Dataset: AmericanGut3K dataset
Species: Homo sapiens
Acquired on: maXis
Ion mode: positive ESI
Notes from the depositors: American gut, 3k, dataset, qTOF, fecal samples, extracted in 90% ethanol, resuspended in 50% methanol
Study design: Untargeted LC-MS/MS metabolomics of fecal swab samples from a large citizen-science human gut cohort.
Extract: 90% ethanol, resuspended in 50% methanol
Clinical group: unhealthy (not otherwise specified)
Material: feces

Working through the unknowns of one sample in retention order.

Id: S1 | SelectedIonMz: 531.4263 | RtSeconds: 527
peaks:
(155.1483, 3)
(171.1375, 87) <C10H19O2+>
(172.1407, 13)
(175.1358, 6)
(198.9100, 4)
(199.1691, 87) <C12H23O2+>
(200.1713, 16)
(227.2001, 100) <C14H27O2+>
(228.2037, 22)
(255.2317, 93) <C16H31O2+>
(256.2338, 21)
(311.2930, 9) <C20H39O2+>
(529.3406, 9)
(529.4084, 4)
Call: Best ion formula, uncertain: C30H59O7+. (p = 0.59).
Possible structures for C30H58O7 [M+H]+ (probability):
  CCCCCCCCCCCC(=O)OCCOCCOCCOCCOC(=O)CCCCCCCCC (48%)
  not listed (52%)

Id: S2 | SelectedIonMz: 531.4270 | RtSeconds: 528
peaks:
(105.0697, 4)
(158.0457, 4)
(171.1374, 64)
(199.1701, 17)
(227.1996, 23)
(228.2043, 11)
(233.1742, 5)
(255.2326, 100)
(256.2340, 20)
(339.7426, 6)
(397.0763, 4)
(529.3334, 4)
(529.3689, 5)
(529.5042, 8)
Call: The ion is C30H59O7+. A better scan would help confirm this.

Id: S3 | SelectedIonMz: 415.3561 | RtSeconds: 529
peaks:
(76.0429, 5)
(122.8980, 6)
(151.0755, 100) <C9H11O2+>
(151.1194, 5)
(152.0864, 5)
(165.0877, 5)
(173.1291, 5)
(175.1283, 5)
(177.0903, 12) <C11H13O2+>
(191.1034, 10)
(192.1095, 7)
(205.1230, 6) <C13H17O2+>
(219.1393, 8)
(415.3538, 39) <C28H47O2+ (precursor)>
Call: Best ion formula, uncertain: C28H47O2+. A better scan would help confirm this. (p = 0.90).
Possible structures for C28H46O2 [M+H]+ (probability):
  CC(C)=CCCC(C)CCCC(C)CCCC1(C)CCc2cc(O)c(C)c(C)c2O1 (11%)
  CC(=CCCC1(C)CCc2cc(O)c(C)c(C)c2O1)CCCC(C)CCCC(C)C (10%)
  CC(=CCCC(C)CCCC1(C)CCc2cc(O)c(C)c(C)c2O1)CCCC(C)C (9%)
  CC(C)=CCCC(C)CCCC(C)CCCC1(C)CCc2c(C)c(O)cc(C)c2O1 (8%)
  CC(=CCCC(C)CCCC1(C)CCc2c(C)c(O)cc(C)c2O1)CCCC(C)C (7%)
  not listed (55%)

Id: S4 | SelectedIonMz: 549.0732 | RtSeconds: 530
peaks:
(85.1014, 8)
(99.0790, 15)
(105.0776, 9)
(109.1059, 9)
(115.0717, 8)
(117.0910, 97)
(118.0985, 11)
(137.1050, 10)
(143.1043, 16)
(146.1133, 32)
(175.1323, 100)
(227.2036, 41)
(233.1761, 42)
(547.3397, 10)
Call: By mass alone: 117.0910 C6H13O2+, 85.1014 C6H13+.

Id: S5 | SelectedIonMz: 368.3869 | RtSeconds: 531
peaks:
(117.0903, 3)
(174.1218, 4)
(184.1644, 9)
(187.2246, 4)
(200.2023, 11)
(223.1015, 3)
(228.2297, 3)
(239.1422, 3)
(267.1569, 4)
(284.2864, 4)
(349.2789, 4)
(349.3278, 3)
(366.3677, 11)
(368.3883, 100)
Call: Best ion formula, uncertain: C24H50NO+. A better scan would help confirm this.

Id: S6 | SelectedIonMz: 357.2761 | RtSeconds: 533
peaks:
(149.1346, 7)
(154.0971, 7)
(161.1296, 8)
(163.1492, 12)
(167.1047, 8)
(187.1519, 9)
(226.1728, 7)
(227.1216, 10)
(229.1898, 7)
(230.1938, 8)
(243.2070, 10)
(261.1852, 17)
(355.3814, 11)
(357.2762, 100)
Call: By mass alone: 154.0971 C7H12N3O+.

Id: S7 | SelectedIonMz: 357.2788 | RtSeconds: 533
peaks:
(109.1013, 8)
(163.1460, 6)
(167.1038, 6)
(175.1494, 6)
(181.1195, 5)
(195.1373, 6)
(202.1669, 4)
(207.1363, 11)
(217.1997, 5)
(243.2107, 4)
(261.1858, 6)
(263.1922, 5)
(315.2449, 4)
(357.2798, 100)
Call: The ion is C24H37O2+.

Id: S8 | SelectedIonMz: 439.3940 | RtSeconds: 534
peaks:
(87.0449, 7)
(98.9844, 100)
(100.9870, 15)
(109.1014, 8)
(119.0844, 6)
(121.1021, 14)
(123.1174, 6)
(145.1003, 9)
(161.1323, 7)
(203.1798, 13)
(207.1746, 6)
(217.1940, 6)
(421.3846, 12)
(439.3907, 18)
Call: Best ion formula, uncertain: C31H51O+. A better scan would help confirm this. Some main peaks are unassigned, so the spectrum may be mixed.

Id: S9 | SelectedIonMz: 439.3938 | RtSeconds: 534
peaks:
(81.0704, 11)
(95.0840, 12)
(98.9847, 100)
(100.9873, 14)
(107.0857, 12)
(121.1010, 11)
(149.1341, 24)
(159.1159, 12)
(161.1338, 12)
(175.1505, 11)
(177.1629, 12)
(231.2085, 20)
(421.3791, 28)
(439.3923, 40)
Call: Best ion formula, uncertain: C31H51O+. A better scan would help confirm this.

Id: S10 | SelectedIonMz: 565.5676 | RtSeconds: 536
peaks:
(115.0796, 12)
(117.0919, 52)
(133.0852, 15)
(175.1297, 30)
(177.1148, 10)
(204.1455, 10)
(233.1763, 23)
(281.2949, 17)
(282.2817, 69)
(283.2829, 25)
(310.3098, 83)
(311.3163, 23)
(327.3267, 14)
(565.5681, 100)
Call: [M+H]+ of C36H72N2O2; probably N-[2-(hexadecanoylamino)ethyl]octadecanamide, CCCCCCCCCCCCCCCCCC(=O)NCCNC(=O)CCCCCCCCCCCCCCC or a near isomer.

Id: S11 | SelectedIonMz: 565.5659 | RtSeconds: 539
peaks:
(108.0850, 10)
(117.0910, 30) <C6H13O2+>
(146.1122, 10)
(175.1300, 27)
(233.1796, 23)
(281.2941, 11) <C18H37N2+>
(282.2778, 85) <C18H36NO+>
(283.2811, 30)
(299.3046, 26) <C18H39N2O+>
(309.3260, 15) <C20H41N2+>
(310.3094, 87) <C20H40NO+>
(311.3121, 19)
(327.3328, 19)
(565.5677, 100) <C36H73N2O2+ (precursor)>
Call: [M+H]+ of C36H72N2O2; probably N-[2-(hexadecanoylamino)ethyl]octadecanamide, CCCCCCCCCCCCCCCCCC(=O)NCCNC(=O)CCCCCCCCCCCCCCC or a near isomer. (p = 0.77).
Possible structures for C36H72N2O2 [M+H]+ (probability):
  N-[2-(hexadecanoylamino)ethyl]octadecanamide, CCCCCCCCCCCCCCCCCC(=O)NCCNC(=O)CCCCCCCCCCCCCCC (77%)
  not listed (23%)

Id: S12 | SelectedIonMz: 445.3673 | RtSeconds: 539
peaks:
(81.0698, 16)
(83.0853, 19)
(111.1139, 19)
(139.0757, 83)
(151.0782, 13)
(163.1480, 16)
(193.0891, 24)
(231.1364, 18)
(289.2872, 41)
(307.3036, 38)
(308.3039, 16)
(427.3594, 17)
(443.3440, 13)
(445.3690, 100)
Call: Best ion formula, uncertain: C29H49O3+. A better scan would help confirm this.

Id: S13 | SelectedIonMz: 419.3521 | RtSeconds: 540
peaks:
(89.0624, 2)
(119.0846, 3)
(125.0603, 12) <C7H9O2+>
(141.0534, 10)
(152.0803, 4)
(153.0544, 100) <C8H9O3+>
(154.0550, 4)
(160.0961, 3)
(227.1526, 3)
(227.2101, 3)
(237.1572, 3)
(371.2833, 3)
(417.3333, 4)
(419.3489, 67) <C27H47O3+ (precursor)>
Call: C27H47O3+; most likely C27H46O3 as [M+H]+. No structure assigned. A better scan would help confirm this. (p = 0.76)

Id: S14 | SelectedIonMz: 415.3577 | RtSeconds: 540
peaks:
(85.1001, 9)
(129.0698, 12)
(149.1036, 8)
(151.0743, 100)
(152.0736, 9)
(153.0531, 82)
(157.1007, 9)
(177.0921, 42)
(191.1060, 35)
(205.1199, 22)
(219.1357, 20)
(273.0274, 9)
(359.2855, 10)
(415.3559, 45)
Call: Best ion formula, uncertain: C28H47O2+. A better scan would help confirm this.

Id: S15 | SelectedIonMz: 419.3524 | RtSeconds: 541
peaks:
(85.0229, 3)
(85.1016, 4)
(95.0852, 3)
(134.1049, 3)
(141.0552, 5) <C7H9O3+>
(151.0772, 4)
(153.0545, 100) <C8H9O3+>
(155.0574, 3)
(165.0578, 3)
(165.0955, 4)
(279.2026, 3)
(364.1717, 3)
(417.3383, 7)
(419.3535, 94) <C27H47O3+ (precursor)>
Call: Best ion formula, uncertain: C27H47O3+. A better scan would help confirm this. (p = 0.85)
